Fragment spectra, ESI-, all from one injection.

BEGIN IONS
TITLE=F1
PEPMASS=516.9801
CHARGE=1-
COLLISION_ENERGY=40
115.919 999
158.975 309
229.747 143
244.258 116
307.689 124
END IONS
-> Reads as inorganic or metal-containing ion. Elutes at 36 s.

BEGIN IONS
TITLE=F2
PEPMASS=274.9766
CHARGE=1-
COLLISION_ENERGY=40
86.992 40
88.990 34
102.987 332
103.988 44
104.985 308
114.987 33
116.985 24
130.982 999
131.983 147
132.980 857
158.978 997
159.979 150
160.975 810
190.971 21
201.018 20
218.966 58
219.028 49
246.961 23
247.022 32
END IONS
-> Reads as inorganic or metal-containing ion. The spectrum may be mixed. Elutes at 36 s.

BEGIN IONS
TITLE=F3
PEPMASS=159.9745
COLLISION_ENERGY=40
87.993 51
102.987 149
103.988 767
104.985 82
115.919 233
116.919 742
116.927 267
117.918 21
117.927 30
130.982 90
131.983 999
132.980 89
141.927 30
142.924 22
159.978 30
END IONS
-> Reads as inorganic or metal-containing ion. The spectrum may be mixed. Elutes at 38 s.

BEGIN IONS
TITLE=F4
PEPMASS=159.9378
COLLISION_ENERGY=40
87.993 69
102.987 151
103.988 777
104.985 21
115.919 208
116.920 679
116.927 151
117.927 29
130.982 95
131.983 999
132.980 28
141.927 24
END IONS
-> Reads as inorganic or metal-containing ion. The spectrum may be mixed. Elutes at 39 s.

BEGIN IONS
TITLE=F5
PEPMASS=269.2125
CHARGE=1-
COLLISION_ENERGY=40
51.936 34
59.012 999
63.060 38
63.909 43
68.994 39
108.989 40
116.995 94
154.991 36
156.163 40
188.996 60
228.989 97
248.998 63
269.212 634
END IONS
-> Tentative composition C16H29O3-. May be an in-source fragment. Some main peaks are unassigned, so the spectrum may be mixed. Elutes at 51 s.

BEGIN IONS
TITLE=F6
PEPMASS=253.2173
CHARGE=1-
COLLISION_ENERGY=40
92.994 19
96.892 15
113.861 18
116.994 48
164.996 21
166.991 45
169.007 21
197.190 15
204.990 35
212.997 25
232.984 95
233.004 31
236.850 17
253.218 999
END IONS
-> Tentative composition C16H29O2-. This ion alone may not settle the call. Elutes at 59 s.

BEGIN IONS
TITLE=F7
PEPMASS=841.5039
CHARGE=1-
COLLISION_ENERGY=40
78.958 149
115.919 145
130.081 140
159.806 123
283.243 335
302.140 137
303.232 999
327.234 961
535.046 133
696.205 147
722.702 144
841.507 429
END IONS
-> Ion C48H74O10P-, likely [M-H]- of C48H75O10P; structure open. This scan alone may not settle the call. Elutes at 224 s.
Peaks: 841.507 precursor; 327.234 C22H31O2-; 303.232 C20H31O2-; 283.243 C21H31-

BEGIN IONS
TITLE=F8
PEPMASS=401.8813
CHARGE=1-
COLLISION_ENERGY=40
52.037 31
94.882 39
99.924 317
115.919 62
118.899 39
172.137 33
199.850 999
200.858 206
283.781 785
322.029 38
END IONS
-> Reads as inorganic or metal-containing ion. Elutes at 230 s.

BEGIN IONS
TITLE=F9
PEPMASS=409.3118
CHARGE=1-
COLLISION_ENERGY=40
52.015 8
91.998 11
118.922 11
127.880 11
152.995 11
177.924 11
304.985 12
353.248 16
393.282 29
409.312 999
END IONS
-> Tentative composition C28H41O2-. Elutes at 290 s.

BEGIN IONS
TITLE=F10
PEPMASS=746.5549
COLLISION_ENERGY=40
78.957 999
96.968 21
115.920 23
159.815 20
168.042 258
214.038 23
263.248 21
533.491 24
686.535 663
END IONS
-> Ion formula C40H78N2O8P-; adduct and structure open. What was isolated is the M+1 isotope of that ion. Elutes at 298 s.

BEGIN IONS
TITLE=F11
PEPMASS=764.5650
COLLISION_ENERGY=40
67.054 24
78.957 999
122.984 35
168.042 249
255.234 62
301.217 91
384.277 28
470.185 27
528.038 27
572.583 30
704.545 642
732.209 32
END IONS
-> Tentative composition C40H80N2O9P-. What was isolated is the M+1 isotope of that ion. Elutes at 351 s.

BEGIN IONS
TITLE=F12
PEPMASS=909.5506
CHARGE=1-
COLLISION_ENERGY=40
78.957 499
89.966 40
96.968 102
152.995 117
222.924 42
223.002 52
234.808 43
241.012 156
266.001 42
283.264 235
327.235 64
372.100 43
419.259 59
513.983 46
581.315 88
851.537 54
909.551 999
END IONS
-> Ion formula C49H82O13P-; adduct and structure open. This scan alone may not settle the call. Elutes at 380 s.

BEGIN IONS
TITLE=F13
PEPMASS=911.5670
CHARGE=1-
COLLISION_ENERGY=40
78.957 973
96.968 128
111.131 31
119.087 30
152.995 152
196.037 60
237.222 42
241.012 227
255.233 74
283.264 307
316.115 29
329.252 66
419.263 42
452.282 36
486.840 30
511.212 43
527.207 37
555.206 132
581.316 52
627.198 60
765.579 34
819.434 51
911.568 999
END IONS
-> Ion formula C49H84O13P-; adduct and structure open. Elutes at 415 s.

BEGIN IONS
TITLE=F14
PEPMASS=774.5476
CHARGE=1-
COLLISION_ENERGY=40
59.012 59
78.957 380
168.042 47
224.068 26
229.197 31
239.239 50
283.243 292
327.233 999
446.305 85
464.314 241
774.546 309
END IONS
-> A weak lead: PE O-40:7, C45H78NO7P, [M-H]-. The spectrum may be mixed. Elutes at 433 s.
Peaks: 774.546 precursor; 464.314 C23H47NO6P-; 446.305 C23H45NO5P-; 327.233 C22H31O2-; 283.243 C21H31-; 168.042 C4H11NO4P-

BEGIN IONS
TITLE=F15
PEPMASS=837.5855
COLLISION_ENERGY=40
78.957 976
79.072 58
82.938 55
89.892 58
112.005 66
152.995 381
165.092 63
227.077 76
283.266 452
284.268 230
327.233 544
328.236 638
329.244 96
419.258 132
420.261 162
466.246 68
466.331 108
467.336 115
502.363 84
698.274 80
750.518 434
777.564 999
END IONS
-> Ion formula C47H83NO9P-; adduct and structure open. What was isolated is the M+1 isotope of that ion. Elutes at 448 s.

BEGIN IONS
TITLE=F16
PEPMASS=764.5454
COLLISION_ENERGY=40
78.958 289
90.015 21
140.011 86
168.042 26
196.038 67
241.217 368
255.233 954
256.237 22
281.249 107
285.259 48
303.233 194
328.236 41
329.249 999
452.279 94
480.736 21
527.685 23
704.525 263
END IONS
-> A weak lead: PC 30:0, C38H76NO8P, [M+CH3COO]-. The call may need more than this one scan. The spectrum may be mixed. Elutes at 449 s.
Peaks: 452.279 C21H43NO7P-; 329.249 C22H33O2-; 303.233 C20H31O2-; 285.259 C21H33-; 281.249 C18H33O2-; 255.233 C16H31O2-; 241.217 C15H29O2-; 196.038 C5H11NO5P-

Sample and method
Source: Mus musculus
Instrument: Thermo Q Exactive Plus Orbitrap
Study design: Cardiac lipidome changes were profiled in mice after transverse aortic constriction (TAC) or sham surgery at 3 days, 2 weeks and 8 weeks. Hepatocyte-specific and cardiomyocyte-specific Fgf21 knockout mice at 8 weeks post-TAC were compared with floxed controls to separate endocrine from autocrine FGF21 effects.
Method: negative ion mode, reversed phase C18
Material: heart
Genotype: Fgf21 floxed control (wild type)
Time: 3 days post-surgery
Treatment: transverse aortic constriction
Title: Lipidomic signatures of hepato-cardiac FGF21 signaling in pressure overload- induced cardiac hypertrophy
